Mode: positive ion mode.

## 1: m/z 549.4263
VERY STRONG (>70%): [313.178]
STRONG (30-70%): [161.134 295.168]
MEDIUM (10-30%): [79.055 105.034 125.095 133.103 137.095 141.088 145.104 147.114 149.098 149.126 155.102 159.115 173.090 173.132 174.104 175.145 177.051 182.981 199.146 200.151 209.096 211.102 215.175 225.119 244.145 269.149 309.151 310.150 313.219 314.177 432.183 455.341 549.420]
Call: Tentative composition C32H57N2O5+. Another ion of the same compound would help confirm this. tR 9.1 min.
Annotated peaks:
  455.341: C29H45NO3+•
  313.178: C15H25N2O5+
  310.150: C15H22N2O5+•
  295.168: C20H23O2+
  269.149: C13H21N2O4+
  244.145: C16H20O2+•
  215.175: C11H23N2O2+
  209.096: C15H13O+
  199.146: C10H19N2O2+
  177.051: C5H9N2O5+
  175.145: C8H19N2O2+
  174.104: C12H14O+•
  173.132: C13H17+
  147.114: C6H15N2O2+
  125.095: C8H13O+
  105.034: C7H5O+
  79.055: C6H7+

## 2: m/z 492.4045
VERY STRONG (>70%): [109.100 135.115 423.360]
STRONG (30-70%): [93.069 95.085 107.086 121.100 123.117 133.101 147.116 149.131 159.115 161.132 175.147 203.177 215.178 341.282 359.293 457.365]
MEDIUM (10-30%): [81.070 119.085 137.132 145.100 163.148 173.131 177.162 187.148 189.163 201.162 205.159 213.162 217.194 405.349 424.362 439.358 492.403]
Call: Likely formula C30H50O4 ([M+NH4]+, ion C30H54NO4+). This scan alone may not settle the call. tR 9.2 min.
Annotated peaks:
  492.403: precursor
  457.365: C30H49O3+
  439.358: C30H47O2+
  359.293: C24H39O2+
  217.194: C16H25+
  215.178: C16H23+
  205.159: C14H21O+
  201.162: C15H21+
  189.163: C14H21+
  187.148: C14H19+
  175.147: C13H19+
  173.131: C13H17+
  163.148: C12H19+
  161.132: C12H17+
  149.131: C11H17+
  147.116: C11H15+
  137.132: C10H17+
  133.101: C10H13+
  123.117: C9H15+
  121.100: C9H13+
  119.085: C9H11+
  109.100: C8H13+
  107.086: C8H11+
  95.085: C7H11+
  93.069: C7H9+
  81.070: C6H9+

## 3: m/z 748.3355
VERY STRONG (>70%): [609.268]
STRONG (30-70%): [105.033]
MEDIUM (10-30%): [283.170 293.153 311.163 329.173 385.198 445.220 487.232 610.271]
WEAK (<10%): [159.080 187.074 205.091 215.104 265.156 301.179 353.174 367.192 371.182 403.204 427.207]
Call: No confident formula. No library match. tR 9.2 min.

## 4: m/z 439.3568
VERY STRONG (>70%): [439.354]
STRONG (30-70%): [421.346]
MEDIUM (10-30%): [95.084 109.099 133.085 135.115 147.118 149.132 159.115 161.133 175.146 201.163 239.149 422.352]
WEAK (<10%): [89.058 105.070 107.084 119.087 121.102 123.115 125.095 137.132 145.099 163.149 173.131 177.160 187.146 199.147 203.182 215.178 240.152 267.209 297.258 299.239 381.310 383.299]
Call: Composition C30H47O2+; not identified further. tR 9.3 min.

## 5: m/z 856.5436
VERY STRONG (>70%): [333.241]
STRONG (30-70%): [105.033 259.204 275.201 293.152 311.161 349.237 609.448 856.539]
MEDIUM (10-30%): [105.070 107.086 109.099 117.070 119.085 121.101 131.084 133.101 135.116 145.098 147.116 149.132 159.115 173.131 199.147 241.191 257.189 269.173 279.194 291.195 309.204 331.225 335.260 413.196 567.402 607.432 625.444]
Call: By mass alone: 135.116 C10H15+, 133.101 C10H13+, 121.101 C9H13+, 117.070 C9H9+, 107.086 C8H11+, 105.070 C8H9+. No confident formula. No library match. tR 9.3 min.

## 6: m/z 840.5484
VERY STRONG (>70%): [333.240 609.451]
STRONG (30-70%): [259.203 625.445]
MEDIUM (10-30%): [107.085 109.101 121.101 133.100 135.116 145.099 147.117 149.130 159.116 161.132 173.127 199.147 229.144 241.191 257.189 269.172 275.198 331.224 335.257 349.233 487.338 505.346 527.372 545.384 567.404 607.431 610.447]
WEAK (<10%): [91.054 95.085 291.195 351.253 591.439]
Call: By mass alone: 147.117 C11H15+, 109.101 C8H13+, 91.054 C7H7+. No confident formula. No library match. tR 9.3 min.

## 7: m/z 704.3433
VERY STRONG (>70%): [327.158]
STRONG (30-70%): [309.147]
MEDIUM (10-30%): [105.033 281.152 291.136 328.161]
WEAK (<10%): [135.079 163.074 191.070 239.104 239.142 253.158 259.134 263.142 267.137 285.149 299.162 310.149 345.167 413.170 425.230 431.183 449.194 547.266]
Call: Tentatively CC1=CC23C(=O)C(C=C(CO)C(O)C2(O)C1OC(=O)c1ccccc1)C1C(C)(COC(=O)c2ccccc2)C1(OC(=O)C(C)C(C)C)CC3C or a related isomer (C40H46O10, [M+NH4]+). tR 9.4 min.
Annotated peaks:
  547.266: C33H39O7+
  449.194: C27H29O6+
  431.183: C27H27O5+
  425.230: C26H33O5+
  345.167: C27H21+
  327.158: C20H23O4+
  309.147: C20H21O3+
  299.162: C19H23O3+
  291.136: C20H19O2+
  285.149: C18H21O3+
  281.152: C19H21O2+
  267.137: C18H19O2+
  263.142: C19H19O+
  259.134: C16H19O3+
  253.158: C18H21O+
  239.142: C17H19O+
  191.070: C11H11O3+
  163.074: C10H11O2+
  105.033: C7H5O+

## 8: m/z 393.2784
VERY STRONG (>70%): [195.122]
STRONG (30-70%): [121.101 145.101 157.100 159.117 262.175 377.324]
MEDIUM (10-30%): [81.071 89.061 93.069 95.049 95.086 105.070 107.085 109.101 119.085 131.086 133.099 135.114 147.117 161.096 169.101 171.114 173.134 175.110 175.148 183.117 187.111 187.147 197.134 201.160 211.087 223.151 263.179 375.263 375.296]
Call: Tentative composition C27H37O2+. tR 9.4 min.
Candidates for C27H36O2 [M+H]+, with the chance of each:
  3-hydroxy-10'-apo-alpha-carotenal, CC(C=CC=O)=CC=CC=C(C)C=CC=C(C)C=CC1C(C)=CC(O)CC1(C)C: 37%
  other: 63%
Annotated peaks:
  187.147: C14H19+
  187.111: C13H15O+
  183.117: C14H15+
  175.148: C13H19+
  173.134: C13H17+
  169.101: C13H13+
  161.096: C11H13O+
  159.117: C12H15+
  147.117: C11H15+
  145.101: C11H13+
  131.086: C10H11+
  121.101: C9H13+
  119.085: C9H11+
  109.101: C8H13+
  107.085: C8H11+
  105.070: C8H9+
  95.086: C7H11+
  95.049: C6H7O+
  93.069: C7H9+

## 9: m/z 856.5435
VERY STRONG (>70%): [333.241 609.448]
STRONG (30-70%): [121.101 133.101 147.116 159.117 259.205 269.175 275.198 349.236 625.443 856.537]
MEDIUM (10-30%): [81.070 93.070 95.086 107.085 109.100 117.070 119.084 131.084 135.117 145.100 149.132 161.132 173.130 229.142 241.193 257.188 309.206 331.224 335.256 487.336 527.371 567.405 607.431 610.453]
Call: By mass alone: 161.132 C12H17+, 159.117 C12H15+, 135.117 C10H15+, 133.101 C10H13+, 121.101 C9H13+, 117.070 C9H9+, 95.086 C7H11+, 93.070 C7H9+, 81.070 C6H9+. No confident formula. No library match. tR 9.4 min.

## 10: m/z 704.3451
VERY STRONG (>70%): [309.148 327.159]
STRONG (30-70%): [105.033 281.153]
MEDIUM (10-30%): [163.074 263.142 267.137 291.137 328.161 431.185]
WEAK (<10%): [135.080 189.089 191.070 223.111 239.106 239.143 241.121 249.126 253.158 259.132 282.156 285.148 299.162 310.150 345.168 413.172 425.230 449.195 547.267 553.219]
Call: Tentatively CC1=CC23C(=O)C(C=C(CO)C(O)C2(O)C1OC(=O)c1ccccc1)C1C(C)(COC(=O)c2ccccc2)C1(OC(=O)C(C)C(C)C)CC3C or a related isomer (C40H46O10, [M+NH4]+). Class: Prenol lipids. tR 9.4 min.
Annotated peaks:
  547.267: C33H39O7+
  449.195: C27H29O6+
  431.185: C27H27O5+
  425.230: C26H33O5+
  413.172: C27H25O4+
  345.168: C20H25O5+
  327.159: C20H23O4+
  309.148: C20H21O3+
  299.162: C19H23O3+
  291.137: C20H19O2+
  285.148: C18H21O3+
  281.153: C19H21O2+
  267.137: C18H19O2+
  263.142: C19H19O+
  259.132: C16H19O3+
  253.158: C18H21O+
  249.126: C18H17O+
  241.121: C16H17O2+
  239.143: C17H19O+
  239.106: C16H15O2+
  223.111: C16H15O+
  191.070: C11H11O3+
  163.074: C10H11O2+
  135.080: C9H11O+
  105.033: C7H5O+

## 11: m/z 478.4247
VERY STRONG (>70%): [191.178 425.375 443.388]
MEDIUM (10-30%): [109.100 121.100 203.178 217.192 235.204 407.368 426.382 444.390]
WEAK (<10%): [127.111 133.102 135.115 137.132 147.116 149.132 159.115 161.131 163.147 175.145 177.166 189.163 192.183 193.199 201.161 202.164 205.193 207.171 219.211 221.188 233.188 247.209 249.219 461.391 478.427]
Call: Tentatively Cabraleadiol, CC(C)(O)C1CCC(C)(C2CCC3(C)C2CCC2C4(C)CCC(O)C(C)(C)C4CCC23C)O1 or a related isomer (C30H52O3, [M+NH4]+). tR 9.5 min.
Candidates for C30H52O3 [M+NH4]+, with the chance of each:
  Cabraleadiol, CC(C)(O)C1CCC(C)(C2CCC3(C)C2CCC2C4(C)CCC(O)C(C)(C)C4CCC23C)O1: 18%
  C=C(CCC(O)C(C)(C)O)C1CCC2(C)C1CCC1C3(C)CCC(O)C(C)(C)C3CCC12C: 4%
  Protopanaxadiol, CC(C)=CCCC(C)(O)C1CCC2(C)C1C(O)CC1C3(C)CCC(O)C(C)(C)C3CCC12C: 3%
  other: 75%
Annotated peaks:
  478.427: precursor
  443.388: C30H51O2+
  425.375: C30H49O+
  407.368: C30H47+
  235.204: C16H27O+
  219.211: C16H27+
  203.178: C15H23+
  191.178: C14H23+
  189.163: C14H21+
  163.147: C12H19+
  149.132: C11H17+
  147.116: C11H15+
  137.132: C10H17+
  133.102: C10H13+
  127.111: C8H15O+
  109.100: C8H13+

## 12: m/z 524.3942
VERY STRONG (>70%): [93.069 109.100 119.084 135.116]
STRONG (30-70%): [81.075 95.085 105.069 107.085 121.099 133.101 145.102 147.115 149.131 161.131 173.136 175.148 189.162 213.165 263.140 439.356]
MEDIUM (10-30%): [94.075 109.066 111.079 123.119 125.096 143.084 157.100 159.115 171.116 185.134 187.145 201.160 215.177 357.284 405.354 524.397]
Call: Composition C30H54NO6+; not identified further. tR 9.5 min.

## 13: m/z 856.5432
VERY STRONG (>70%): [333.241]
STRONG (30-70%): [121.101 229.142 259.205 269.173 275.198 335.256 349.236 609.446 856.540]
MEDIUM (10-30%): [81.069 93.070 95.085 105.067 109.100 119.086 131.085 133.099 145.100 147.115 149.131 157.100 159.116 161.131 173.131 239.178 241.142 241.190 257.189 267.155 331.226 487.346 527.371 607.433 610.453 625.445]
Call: By mass alone: 159.116 C12H15+, 119.086 C9H11+, 95.085 C7H11+, 93.070 C7H9+. No confident formula. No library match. tR 9.6 min.

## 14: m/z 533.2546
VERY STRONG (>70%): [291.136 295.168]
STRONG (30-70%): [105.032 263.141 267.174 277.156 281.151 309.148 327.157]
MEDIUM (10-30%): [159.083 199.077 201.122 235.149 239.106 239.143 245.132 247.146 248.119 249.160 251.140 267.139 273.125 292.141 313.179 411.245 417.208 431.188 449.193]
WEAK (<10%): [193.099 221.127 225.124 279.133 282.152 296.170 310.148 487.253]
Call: Tentative composition C32H37O7+. tR 9.7 min.
Annotated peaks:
  449.193: C27H29O6+
  431.188: C27H27O5+
  417.208: C27H29O4+
  327.157: C20H23O4+
  313.179: C20H25O3+
  309.148: C20H21O3+
  295.168: C20H23O2+
  291.136: C20H19O2+
  281.151: C19H21O2+
  267.174: C19H23O+
  267.139: C18H19O2+
  263.141: C19H19O+
  248.119: C18H16O+•
  247.146: C19H19+
  245.132: C19H17+
  239.143: C17H19O+
  239.106: C16H15O2+
  235.149: C18H19+
  105.032: C7H5O+

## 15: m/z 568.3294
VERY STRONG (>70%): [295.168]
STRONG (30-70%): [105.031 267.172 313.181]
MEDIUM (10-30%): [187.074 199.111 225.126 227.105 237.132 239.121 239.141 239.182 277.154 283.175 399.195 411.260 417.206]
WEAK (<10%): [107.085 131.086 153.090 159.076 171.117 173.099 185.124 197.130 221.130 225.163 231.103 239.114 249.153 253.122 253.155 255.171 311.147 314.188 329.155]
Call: Tentative composition C33H46NO7+. Another ion of the same compound would help confirm this. tR 9.7 min.
Annotated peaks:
  411.260: C22H37NO6+•
  313.181: C20H25O3+
  311.147: C16H23O6+
  295.168: C20H23O2+
  283.175: C12H27O7+
  253.122: C17H17O2+
  239.114: C9H19O7+
  237.132: C10H21O6+
  231.103: C14H15O3+
  227.105: C15H15O2+
  225.163: C17H21+
  225.126: C16H17O+
  199.111: C14H15O+
  187.074: C12H11O2+
  171.117: C13H15+
  153.090: C9H13O2+
  131.086: C10H11+
  107.085: C8H11+

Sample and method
Source: Euphorbia cyparissias
Mass spectrometer: Maxis II q-TOF
Preparation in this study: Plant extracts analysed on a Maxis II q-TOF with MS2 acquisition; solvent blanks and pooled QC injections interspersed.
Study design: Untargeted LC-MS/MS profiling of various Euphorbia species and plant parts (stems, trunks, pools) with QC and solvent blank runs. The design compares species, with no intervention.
Title: Various plant parts
Repository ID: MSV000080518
